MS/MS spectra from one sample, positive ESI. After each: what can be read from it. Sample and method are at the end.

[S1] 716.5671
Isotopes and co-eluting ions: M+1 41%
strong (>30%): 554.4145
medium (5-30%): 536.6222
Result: Best ion formula, uncertain: C40H78NO9+. This scan alone may not settle the call. (p = 0.69). Eluted at 48.5 min. Collision energy 35.

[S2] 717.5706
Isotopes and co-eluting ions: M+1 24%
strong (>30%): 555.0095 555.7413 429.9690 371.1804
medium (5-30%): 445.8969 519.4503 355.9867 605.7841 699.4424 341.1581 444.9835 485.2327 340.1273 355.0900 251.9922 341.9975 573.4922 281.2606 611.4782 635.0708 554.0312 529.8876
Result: Best ion formula, uncertain: C40H78NO9+. The selected precursor is its M+1 isotope peak. Eluted at 48.6 min. Collision energy 35.

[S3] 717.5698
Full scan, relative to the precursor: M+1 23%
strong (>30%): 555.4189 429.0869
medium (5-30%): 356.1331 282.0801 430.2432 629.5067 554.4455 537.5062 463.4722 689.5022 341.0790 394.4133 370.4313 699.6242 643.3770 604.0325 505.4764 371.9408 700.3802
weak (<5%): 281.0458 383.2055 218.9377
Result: Best ion formula, uncertain: C40H78NO9+. The selected precursor is its M+1 isotope peak. Eluted at 48.5 min. Collision energy 35.

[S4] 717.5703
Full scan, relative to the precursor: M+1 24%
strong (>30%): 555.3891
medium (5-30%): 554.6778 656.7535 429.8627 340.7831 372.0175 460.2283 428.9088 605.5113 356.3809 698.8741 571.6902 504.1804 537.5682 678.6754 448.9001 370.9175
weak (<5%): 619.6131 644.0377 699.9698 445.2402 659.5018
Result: Best ion formula, uncertain: C40H78NO9+. The selected precursor is its M+1 isotope peak. Eluted at 48.5 min. Collision energy 35.

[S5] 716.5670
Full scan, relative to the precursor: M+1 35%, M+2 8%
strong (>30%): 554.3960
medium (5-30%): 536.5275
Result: Best ion formula, uncertain: C40H78NO9+. This scan alone may not settle the call. Some main peaks are unassigned, so the spectrum may be mixed. Eluted at 48.5 min. Collision energy 35.

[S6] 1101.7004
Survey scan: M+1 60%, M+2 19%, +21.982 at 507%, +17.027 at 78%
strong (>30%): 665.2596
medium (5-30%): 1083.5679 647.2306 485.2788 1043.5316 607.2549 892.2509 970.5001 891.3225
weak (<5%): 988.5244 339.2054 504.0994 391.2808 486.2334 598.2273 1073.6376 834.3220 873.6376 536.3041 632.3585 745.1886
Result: Tentatively Aureobasidin A, CCC(C)C1NC(=O)C2CCCN2C(=O)C(Cc2ccccc2)N(C)C(=O)C(Cc2ccccc2)NC(=O)C(C(C)C)N(C)C(=O)C(C(C)CC)OC(=O)C(C(C)(C)O)N(C)C(=O)C(CC(C)C)NC(=O)C(C(C)C)N(C)C1=O or a related isomer (C60H92N8O11, [M+H]+). This scan alone may not settle the call. (p = 0.52). Eluted at 48.5 min. Collision energy 35.
Peaks:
  647.2306: C33H35N4O10+
  665.2596: C32H37N6O10+
Structure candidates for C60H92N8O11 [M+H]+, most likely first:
  Aureobasidin A, CCC(C)C1NC(=O)C2CCCN2C(=O)C(Cc2ccccc2)N(C)C(=O)C(Cc2ccccc2)NC(=O)C(C(C)C)N(C)C(=O)C(C(C)CC)OC(=O)C(C(C)(C)O)N(C)C(=O)C(CC(C)C)NC(=O)C(C(C)C)N(C)C1=O: 0.52
  CCC(C)C1OC(=O)C(C(C)(C)O)N(C)C(=O)C(CC(C)C)NC(=O)C(C(C)C)N(C)C(=O)C(CC(C)C)NC(=O)C2CCCN2C(=O)C(Cc2ccccc2)N(C)C(=O)C(Cc2ccccc2)NC(=O)C(C(C)C)N(C)C1=O: 0.09
  CCC(C)C1NC(=O)C2CCCN2C(=O)C(Cc2ccccc2)N(C)C(=O)C(Cc2ccccc2)NC(=O)C(C(C)C)N(C)C(=O)C(C(C)CC)OC(=O)C(C(O)CC)N(C)C(=O)C(CC(C)C)NC(=O)C(C(C)C)N(C)C1=O: 0.05
  CCC(C)C1N=C(O)C2CCCN2C(=O)C(C(O)c2ccccc2)N(C)C(=O)C(Cc2ccccc2)N=C(O)C(C(C)C)N(C)C(=O)C(C(C)CC)OC(=O)C(C(C)C)N(C)C(=O)C(CC(C)C)N=C(O)C(C(C)C)N(C)C1=O: 0.04
  something else: 0.30

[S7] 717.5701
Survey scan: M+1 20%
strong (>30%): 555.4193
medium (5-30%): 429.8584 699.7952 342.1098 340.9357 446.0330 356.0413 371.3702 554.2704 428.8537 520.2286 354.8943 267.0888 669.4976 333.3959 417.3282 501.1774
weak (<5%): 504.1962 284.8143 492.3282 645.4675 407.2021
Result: Best ion formula, uncertain: C40H78NO9+. The selected precursor is its M+1 isotope peak. Eluted at 48.5 min. Collision energy 35.

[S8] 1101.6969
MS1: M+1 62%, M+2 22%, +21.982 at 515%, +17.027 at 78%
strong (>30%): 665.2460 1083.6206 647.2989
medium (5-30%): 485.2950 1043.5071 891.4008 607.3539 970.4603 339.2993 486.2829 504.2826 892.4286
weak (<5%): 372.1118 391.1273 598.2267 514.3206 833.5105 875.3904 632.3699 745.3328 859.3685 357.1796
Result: Tentatively Aureobasidin A, CCC(C)C1NC(=O)C2CCCN2C(=O)C(Cc2ccccc2)N(C)C(=O)C(Cc2ccccc2)NC(=O)C(C(C)C)N(C)C(=O)C(C(C)CC)OC(=O)C(C(C)(C)O)N(C)C(=O)C(CC(C)C)NC(=O)C(C(C)C)N(C)C1=O or a related isomer (C60H92N8O11, [M+H]+). (p = 0.52). Eluted at 48.6 min. Collision energy 35.
Peaks:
  665.2460: C33H37N4O11+
Structure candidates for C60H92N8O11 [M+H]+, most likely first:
  Aureobasidin A, CCC(C)C1NC(=O)C2CCCN2C(=O)C(Cc2ccccc2)N(C)C(=O)C(Cc2ccccc2)NC(=O)C(C(C)C)N(C)C(=O)C(C(C)CC)OC(=O)C(C(C)(C)O)N(C)C(=O)C(CC(C)C)NC(=O)C(C(C)C)N(C)C1=O: 0.43
  something else: 0.57

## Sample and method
Species named by the depositors: Brassica oleracea var. capitata
Acquired on: LTQ-FT (Thermo Fisher Scientific)
Sample: tissue: leaf; cultivar: T-767; organism: Brassica oleracea var. capitata
Study: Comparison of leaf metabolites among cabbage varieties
